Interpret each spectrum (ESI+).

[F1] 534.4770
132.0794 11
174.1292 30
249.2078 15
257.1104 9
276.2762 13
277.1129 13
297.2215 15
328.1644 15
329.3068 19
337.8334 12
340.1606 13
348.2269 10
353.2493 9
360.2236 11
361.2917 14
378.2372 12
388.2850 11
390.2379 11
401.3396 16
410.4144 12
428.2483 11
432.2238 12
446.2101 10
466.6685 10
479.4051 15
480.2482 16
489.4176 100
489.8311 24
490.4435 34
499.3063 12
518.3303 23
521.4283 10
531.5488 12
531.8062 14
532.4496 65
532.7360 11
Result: Precursor loses C2H7N to 489.4176. Small ions: 174.1292 C12H16N+. No confident formula. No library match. Elutes at 2002 s.

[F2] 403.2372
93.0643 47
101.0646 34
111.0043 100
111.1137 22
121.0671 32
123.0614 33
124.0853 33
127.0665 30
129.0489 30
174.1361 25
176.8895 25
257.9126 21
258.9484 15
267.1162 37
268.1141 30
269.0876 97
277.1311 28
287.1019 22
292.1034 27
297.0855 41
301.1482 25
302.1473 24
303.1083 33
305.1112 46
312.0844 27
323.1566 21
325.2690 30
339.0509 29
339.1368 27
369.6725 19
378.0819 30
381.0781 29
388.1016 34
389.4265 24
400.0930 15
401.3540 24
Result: Ion formula probably C21H31N4O4+. Much of the strong signal is not assigned to this ion. Elutes at 2414 s.

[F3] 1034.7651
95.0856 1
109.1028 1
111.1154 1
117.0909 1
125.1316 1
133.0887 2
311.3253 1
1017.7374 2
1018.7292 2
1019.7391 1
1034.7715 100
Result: Small ions: 125.1316 C9H17+, 95.0856 C7H11+. No confident formula. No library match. Elutes at 1950 s.

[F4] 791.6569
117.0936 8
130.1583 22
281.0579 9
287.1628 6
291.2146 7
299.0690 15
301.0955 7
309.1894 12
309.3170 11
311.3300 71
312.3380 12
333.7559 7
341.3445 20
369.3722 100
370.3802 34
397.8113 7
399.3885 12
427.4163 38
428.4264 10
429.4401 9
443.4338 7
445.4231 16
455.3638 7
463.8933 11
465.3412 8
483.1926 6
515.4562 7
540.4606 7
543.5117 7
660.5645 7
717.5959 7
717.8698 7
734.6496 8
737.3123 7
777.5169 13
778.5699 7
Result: Small ions: 130.1583 C8H20N+. No confident formula. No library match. Elutes at 2075 s.

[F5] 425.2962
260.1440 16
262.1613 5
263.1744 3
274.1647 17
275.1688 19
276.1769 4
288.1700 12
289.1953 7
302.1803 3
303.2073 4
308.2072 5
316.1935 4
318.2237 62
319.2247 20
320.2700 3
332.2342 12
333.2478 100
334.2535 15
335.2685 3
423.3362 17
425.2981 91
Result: Candidate ion formulas, none certain: C25H37N4O2+ (77% of fragment height). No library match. Elutes at 2028 s.

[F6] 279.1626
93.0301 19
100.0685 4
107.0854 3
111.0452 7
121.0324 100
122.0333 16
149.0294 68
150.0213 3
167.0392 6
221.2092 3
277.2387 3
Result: Ion C16H23O4+, likely [M+H]+ of C16H22O4; structure open. Much of the strong signal is not assigned to this ion. Elutes at 2415 s.

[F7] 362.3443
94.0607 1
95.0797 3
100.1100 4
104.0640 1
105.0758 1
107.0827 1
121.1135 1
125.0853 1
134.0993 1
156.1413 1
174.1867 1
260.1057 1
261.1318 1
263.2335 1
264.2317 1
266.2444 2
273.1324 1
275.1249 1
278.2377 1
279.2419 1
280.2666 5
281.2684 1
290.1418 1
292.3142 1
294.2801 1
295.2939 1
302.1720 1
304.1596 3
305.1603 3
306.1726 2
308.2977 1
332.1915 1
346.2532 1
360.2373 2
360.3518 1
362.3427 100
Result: Ion C24H44NO+, likely [M+H]+ of C24H43NO; structure open. Elutes at 1918 s.

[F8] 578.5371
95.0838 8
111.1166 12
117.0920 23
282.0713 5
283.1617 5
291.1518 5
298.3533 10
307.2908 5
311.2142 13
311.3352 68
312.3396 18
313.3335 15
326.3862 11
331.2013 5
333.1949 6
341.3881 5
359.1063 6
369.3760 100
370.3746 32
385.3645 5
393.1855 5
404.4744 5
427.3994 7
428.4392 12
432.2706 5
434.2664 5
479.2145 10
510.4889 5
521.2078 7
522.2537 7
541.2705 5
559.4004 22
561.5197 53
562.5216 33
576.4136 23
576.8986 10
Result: Small ions: 117.0920 C6H13O2+, 111.1166 C8H15+. No confident formula. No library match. Elutes at 2093 s.

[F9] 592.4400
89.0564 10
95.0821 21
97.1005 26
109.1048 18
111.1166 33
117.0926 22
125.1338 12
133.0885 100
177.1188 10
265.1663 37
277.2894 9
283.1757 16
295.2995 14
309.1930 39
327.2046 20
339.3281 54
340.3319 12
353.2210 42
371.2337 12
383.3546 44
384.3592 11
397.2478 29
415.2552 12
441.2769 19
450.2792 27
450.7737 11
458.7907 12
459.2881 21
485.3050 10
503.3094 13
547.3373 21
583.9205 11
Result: Small ions: 125.1338 C9H17+, 111.1166 C8H15+, 97.1005 C7H13+. No confident formula. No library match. Elutes at 1937 s.

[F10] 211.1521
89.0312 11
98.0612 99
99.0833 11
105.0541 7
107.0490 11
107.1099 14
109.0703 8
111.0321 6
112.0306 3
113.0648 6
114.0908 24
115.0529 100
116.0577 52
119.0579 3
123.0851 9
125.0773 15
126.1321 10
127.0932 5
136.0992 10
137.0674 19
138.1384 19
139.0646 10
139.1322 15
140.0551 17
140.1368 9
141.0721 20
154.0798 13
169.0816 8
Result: No confident formula. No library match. Elutes at 2421 s.

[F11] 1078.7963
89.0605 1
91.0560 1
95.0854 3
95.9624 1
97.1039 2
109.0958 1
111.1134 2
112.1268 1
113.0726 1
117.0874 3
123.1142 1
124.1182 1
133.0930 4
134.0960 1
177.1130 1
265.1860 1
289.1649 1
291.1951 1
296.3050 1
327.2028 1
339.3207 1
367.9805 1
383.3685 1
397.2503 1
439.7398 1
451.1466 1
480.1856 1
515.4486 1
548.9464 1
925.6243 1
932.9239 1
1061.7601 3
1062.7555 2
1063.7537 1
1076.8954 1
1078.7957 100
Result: Precursor loses NH3 to 1061.7601. Small ions: 95.0854 C7H11+, 89.0605 C4H9O2+. No confident formula. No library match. Elutes at 1948 s.

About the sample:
Acquired on: micrOTOF-Q II
Preparation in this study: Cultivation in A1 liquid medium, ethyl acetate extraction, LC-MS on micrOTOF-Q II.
Sample metadata: run type: medium control; extract: ethyl acetate; medium: A1 liquid medium; material: culture extract
Study: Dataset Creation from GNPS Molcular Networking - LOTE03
